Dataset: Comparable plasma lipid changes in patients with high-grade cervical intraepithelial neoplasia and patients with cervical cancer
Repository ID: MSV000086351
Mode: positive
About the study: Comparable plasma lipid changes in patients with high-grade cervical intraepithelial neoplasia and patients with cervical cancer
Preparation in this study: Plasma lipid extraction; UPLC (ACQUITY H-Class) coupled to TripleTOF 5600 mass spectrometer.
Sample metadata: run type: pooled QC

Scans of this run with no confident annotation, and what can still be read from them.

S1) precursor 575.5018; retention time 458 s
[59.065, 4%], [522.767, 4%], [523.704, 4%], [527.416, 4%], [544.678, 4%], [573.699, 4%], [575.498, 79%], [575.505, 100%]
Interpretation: Reads as inorganic or metal-containing ion. Confidence 0.65.

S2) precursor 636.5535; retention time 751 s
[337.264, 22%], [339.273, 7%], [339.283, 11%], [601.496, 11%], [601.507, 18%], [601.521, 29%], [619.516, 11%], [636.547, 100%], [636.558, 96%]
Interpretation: Ion formula probably C39H74NO5+.

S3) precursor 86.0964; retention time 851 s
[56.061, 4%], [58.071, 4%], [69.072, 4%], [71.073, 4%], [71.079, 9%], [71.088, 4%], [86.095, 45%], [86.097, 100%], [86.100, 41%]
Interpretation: Ion formula probably C5H12N+.
